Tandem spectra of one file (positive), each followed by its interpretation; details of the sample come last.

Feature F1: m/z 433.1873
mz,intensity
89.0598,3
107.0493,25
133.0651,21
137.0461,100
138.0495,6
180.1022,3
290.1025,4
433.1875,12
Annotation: Tentative formulas, best first: C24H25N4O4+, score 0.62. Top candidate: [M+H]+ of C24H24N4O4. Under C24H25N4O4+: fragments: 137.0461 C5H5N4O+, 133.0651 C9H9O+, 107.0493 C7H7O+. Eluted at 3.3 min.

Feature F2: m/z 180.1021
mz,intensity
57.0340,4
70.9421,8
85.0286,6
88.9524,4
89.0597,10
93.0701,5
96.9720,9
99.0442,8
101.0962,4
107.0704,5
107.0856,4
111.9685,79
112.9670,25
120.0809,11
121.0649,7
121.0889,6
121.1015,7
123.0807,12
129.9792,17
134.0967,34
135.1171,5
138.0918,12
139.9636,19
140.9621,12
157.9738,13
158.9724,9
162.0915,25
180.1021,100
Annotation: Tentative composition C10H14NO2+. Eluted at 3.3 min.

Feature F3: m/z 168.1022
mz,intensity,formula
69.0340,5,C4H5O+ (loss of C5H9NO)
79.0546,6,C6H7+ (loss of C3H7NO2)
81.0701,24,C6H9+ (loss of C3H5NO2)
84.9598,69,
85.9634,6,
86.9560,5,
89.0598,12,
93.0701,7,C7H9+ (loss of C2H5NO2)
95.0856,12,C7H11+ (loss of C2H3NO2)
102.9704,11,
105.9633,8,
107.0856,8,C8H11+ (loss of CH3NO2)
108.0809,100,C7H10N+ (loss of C2H4O2)
109.0650,47,C7H9O+ (loss of C2H5NO)
109.0845,7,
109.1016,8,C8H13+ (loss of CHNO2)
111.0442,13,C6H7O2+ (loss of C3H7N)
118.0351,5,
123.0807,20,C8H11O+ (loss of CH3NO)
123.1174,6,
127.0758,4,C7H11O2+ (loss of C2H3N)
128.0196,15,
146.0301,11,
150.0918,7,C9H12NO+ (loss of H2O)
151.0759,5,C9H11O2+ (loss of NH3)
151.0871,5,
151.1123,5,
168.1021,28,precursor
Annotation: Likely formula C9H13NO2 ([M+H]+, ion C9H14NO2+). Eluted at 3.2 min.

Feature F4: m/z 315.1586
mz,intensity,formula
81.0700,8,C6H9+
91.8902,6,
91.8928,4,
95.0492,5,C6H7O+
95.0856,5,C7H11+
99.0441,6,C5H7O2+
105.0336,8,C7H5O+
107.0492,100,C7H7O+
121.0287,14,C7H5O2+
123.0442,11,C7H7O2+
123.0806,6,C8H11O+
125.0962,5,C8H13O+
127.1119,6,C8H15O+
133.0651,35,C9H9O+
137.0600,5,C8H9O2+
149.0598,53,C9H9O2+
155.1067,11,C9H15O2+
159.0807,10,C11H11O+
177.0915,6,C11H13O2+
185.0964,6,C13H13O+
191.1071,5,C12H15O2+
193.0501,5,C10H9O4+
195.1019,7,C11H15O3+
245.1537,6,C16H21O2+ (loss of C3H2O2)
263.1649,8,
281.1750,16,
285.2278,5,
297.1484,6,C19H21O3+ (loss of H2O)
Annotation: Tentatively Platyphyllonol, O=C(CCc1ccc(O)cc1)CC(O)CCc1ccc(O)cc1 (C19H22O4, [M+H]+). Eluted at 3.6 min.
Ranked candidates for C19H22O4 [M+H]+: Platyphyllonol, O=C(CCc1ccc(O)cc1)CC(O)CCc1ccc(O)cc1 (51%); not listed (49%)

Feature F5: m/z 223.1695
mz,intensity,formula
58.0656,20,
67.0546,41,C5H7+
79.0545,32,C6H7+
81.0700,40,C6H9+
91.0542,16,C7H7+
93.0700,82,C7H9+
95.0856,58,C7H11+
107.0856,51,C8H11+
109.1013,55,C8H13+
113.9639,79,
119.0857,16,C9H11+
121.0650,27,C8H9O+
121.1014,58,C9H13+
123.1170,14,C9H15+
131.0858,21,
135.0807,25,C9H11O+ (loss of C5H12O)
135.1171,16,C10H15+ (loss of C4H8O2)
141.9589,100,
145.1013,17,C11H13+ (loss of C3H10O2)
149.0963,34,C10H13O+ (loss of C4H10O)
159.9692,48,
163.1119,15,C11H15O+ (loss of C3H8O)
163.1482,71,C12H19+ (loss of C2H4O2)
165.0548,38,
177.1641,26,C13H21+ (loss of CH2O2)
187.1485,32,C14H19+ (loss of 2 H2O)
205.1590,31,C14H21O+ (loss of H2O)
223.1694,47,precursor
Annotation: Ion formula C14H23O2+; adduct and structure open. Eluted at 3.0 min.

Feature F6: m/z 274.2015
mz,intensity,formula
55.0548,11,C4H7+
69.0704,10,C5H9+
81.0702,12,C6H9+
83.0857,16,C6H11+
85.0650,10,C5H9O+
91.0543,14,C7H7+
91.8916,19,
93.0701,10,C7H9+
95.0856,10,C7H11+
99.0442,100,C5H7O2+
99.0808,10,C6H11O+
105.0700,10,C8H9+
107.0494,11,C7H7O+
107.0861,11,C8H11+
109.1016,11,C8H13+
111.0810,14,C7H11O+
113.0600,18,C6H9O2+
121.1015,11,C9H13+
125.0967,9,C8H13O+
131.0861,10,C10H11+
133.1016,15,C10H13+
135.1174,9,C10H15+
141.0909,9,C8H13O2+
145.1016,11,C11H13+
147.1172,14,C11H15+
175.1118,13,C12H15O+ (loss of C2H13NO3)
221.1536,12,C14H21O2+ (loss of 2 H2O + NH3)
239.1284,17,
Annotation: Tentative composition C14H28NO4+. Eluted at 3.7 min.

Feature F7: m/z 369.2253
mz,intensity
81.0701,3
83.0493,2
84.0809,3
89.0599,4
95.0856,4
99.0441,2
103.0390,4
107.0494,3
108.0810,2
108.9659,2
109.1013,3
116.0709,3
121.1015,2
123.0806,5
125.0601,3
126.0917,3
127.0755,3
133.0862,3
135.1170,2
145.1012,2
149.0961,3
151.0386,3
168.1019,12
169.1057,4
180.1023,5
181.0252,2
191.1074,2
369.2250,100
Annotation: Small ions: 149.0961 C10H13O+, 145.1012 C11H13+, 135.1170 C10H15+, 133.0862 C6H13O3+, 127.0755 C7H11O2+, 126.0917 C7H12NO+, 125.0601 C7H9O2+, 123.0806 C8H11O+, 121.1015 C9H13+, 116.0709 C5H10NO2+, 109.1013 C8H13+, 108.0810 C7H10N+, 107.0494 C7H7O+, 103.0390 C4H7O3+, 99.0441 C5H7O2+, 95.0856 C7H11+, 89.0599 C4H9O2+, 84.0809 C5H10N+, 83.0493 C5H7O+, 81.0701 C6H9+. Commonly read as 133.0862 (polyethylene glycol unit), 89.0599 (polyethylene glycol unit), 84.0809 (lysine or pipecolate immonium), though other structures fit. Eluted at 3.1 min.

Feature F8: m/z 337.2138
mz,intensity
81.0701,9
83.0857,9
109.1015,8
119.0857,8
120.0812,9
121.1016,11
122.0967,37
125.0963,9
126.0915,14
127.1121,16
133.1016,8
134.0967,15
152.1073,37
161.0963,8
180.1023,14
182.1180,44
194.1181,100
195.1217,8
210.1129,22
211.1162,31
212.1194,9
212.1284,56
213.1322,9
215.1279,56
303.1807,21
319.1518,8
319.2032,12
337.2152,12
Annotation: Losses from the precursor: H2O to 319.2032. Small ions: 152.1073 C9H14NO+, 134.0967 C9H12N+, 133.1016 C10H13+, 127.1121 C8H15O+, 126.0915 C7H12NO+, 125.0963 C8H13O+, 122.0967 C8H12N+, 121.1016 C9H13+, 120.0812 C8H10N+, 119.0857 C9H11+, 109.1015 C8H13+, 83.0857 C6H11+, 81.0701 C6H9+. Eluted at 3.4 min.

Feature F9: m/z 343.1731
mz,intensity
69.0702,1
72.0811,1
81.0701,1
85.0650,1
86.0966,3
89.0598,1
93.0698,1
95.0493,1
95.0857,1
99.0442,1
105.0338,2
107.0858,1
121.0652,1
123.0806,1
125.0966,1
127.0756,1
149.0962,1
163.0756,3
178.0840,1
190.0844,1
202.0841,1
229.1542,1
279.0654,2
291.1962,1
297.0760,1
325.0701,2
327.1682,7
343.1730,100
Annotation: Small ions: 149.0962 C10H13O+, 127.0756 C7H11O2+, 125.0966 C8H13O+, 123.0806 C8H11O+, 121.0652 C8H9O+, 107.0858 C8H11+, 99.0442 C5H7O2+, 95.0857 C7H11+, 95.0493 C6H7O+, 93.0698 C7H9+, 89.0598 C4H9O2+, 86.0966 C5H12N+, 85.0650 C5H9O+, 81.0701 C6H9+, 72.0811 C4H10N+, 69.0702 C5H9+. Commonly read as 89.0598 (polyethylene glycol unit), 86.0966 (leucine or isoleucine immonium), though other structures fit. Eluted at 3.1 min.

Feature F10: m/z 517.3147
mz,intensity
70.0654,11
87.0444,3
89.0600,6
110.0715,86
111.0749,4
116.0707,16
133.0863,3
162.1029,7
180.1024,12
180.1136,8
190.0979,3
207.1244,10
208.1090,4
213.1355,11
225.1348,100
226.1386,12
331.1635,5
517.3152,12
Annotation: Small ions: 162.1029 C9H12N3+, 116.0707 C5H10NO2+, 110.0715 C5H8N3+, 89.0600 C4H9O2+, 70.0654 C4H8N+. Commonly read as 110.0715 (histidine immonium), though other structures fit. Eluted at 3.1 min.

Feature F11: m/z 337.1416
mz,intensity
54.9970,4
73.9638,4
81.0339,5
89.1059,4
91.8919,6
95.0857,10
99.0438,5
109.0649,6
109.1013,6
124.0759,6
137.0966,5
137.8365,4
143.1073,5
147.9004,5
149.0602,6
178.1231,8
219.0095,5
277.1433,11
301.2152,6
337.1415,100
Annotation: Tentative composition C16H26KO5+. This ion alone may not settle the call. Eluted at 3.6 min.

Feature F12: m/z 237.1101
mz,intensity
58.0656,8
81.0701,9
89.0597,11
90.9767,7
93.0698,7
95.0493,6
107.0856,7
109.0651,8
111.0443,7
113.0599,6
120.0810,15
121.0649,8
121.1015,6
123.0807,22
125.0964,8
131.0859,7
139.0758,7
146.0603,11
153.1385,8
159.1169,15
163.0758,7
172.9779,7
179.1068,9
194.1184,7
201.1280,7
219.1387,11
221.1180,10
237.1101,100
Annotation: Small ions: 139.0758 C8H11O2+, 125.0964 C8H13O+, 123.0807 C8H11O+, 121.1015 C9H13+, 120.0810 C8H10N+, 113.0599 C6H9O2+, 111.0443 C6H7O2+, 109.0651 C7H9O+, 107.0856 C8H11+, 95.0493 C6H7O+, 93.0698 C7H9+, 89.0597 C4H9O2+, 81.0701 C6H9+, 58.0656 C3H8N+. Commonly read as 120.0810 (phenylalanine immonium), 89.0597 (polyethylene glycol unit), though other structures fit. Eluted at 3.3 min.

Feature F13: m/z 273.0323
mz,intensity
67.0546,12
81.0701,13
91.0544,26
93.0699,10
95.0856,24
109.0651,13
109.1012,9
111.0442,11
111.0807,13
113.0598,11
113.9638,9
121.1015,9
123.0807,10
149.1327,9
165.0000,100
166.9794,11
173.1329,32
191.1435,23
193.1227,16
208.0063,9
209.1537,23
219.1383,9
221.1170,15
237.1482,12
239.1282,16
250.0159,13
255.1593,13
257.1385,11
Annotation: Small ions: 91.0544 C7H7+, 67.0546 C5H7+. Commonly read as 91.0544 (benzyl or tropylium), though other structures fit. Eluted at 3.0 min.

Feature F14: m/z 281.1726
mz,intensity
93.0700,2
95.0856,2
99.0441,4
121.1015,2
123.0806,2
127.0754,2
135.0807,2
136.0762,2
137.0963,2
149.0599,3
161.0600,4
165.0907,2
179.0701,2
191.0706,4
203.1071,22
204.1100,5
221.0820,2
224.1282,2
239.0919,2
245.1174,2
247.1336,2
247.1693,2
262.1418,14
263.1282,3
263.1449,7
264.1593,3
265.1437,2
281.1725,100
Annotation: Tentative composition C14H26NaO4+. This spectrum alone may not be enough to confirm it. Eluted at 3.3 min.

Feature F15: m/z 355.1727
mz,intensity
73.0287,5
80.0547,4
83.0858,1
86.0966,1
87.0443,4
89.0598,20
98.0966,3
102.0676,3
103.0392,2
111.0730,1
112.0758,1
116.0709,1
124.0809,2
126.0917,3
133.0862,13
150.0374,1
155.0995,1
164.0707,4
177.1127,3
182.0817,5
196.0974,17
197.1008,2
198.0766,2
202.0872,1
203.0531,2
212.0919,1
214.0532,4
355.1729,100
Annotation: Small ions: 133.0862 C6H13O3+, 126.0917 C7H12NO+, 112.0758 C6H10NO+, 103.0392 C4H7O3+, 98.0966 C6H12N+, 89.0598 C4H9O2+, 87.0443 C4H7O2+, 83.0858 C6H11+, 73.0287 C3H5O2+. Commonly read as 133.0862 (polyethylene glycol unit), 89.0598 (polyethylene glycol unit), though other structures fit. Eluted at 2.9 min.

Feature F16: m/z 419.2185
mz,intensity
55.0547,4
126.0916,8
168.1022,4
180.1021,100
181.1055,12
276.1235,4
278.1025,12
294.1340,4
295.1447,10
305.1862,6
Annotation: Tentative formulas, best first: C22H31N2O6+, score 0.29. Small ions: 126.0916 C7H12NO+. Eluted at 3.5 min.

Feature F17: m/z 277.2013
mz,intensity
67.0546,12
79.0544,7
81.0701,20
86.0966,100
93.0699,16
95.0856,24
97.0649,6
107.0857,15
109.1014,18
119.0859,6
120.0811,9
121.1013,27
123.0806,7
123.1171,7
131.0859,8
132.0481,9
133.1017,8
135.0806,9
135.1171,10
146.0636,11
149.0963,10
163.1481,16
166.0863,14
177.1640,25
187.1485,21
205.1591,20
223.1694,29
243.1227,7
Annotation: Losses from the precursor: 3 H2O to 223.1694. Small ions: 120.0811 C8H10N+, 86.0966 C5H12N+, 67.0546 C5H7+. Commonly read as 86.0966 (leucine or isoleucine immonium), though other structures fit. Eluted at 3.0 min.

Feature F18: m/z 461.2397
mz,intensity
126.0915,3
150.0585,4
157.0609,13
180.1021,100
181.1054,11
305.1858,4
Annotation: Tentative formulas, best first: C23H33N4O6+, score 0.33. Small ions: 157.0609 C6H9N2O3+. Eluted at 3.2 min.

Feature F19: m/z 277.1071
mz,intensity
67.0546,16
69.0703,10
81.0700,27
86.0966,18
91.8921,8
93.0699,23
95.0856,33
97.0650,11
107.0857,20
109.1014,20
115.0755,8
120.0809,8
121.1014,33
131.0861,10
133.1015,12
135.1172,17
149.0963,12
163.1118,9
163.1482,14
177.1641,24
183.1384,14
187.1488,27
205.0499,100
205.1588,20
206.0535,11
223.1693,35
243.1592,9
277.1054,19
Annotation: Small ions: 163.1118 C11H15O+, 149.0963 C10H13O+, 135.1172 C10H15+, 133.1015 C10H13+, 131.0861 C10H11+, 121.1014 C9H13+, 120.0809 C8H10N+, 115.0755 C6H11O2+, 109.1014 C8H13+, 107.0857 C8H11+, 97.0650 C6H9O+, 95.0856 C7H11+, 93.0699 C7H9+, 86.0966 C5H12N+, 81.0700 C6H9+, 69.0703 C5H9+, 67.0546 C5H7+. Commonly read as 86.0966 (leucine or isoleucine immonium), though other structures fit. Eluted at 3.1 min.

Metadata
Source: Homo sapiens
Acquired on: Q Exactive
Study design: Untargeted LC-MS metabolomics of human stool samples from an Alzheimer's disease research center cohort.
Material: stool
Data set: U19 Stanford ADRC Samples
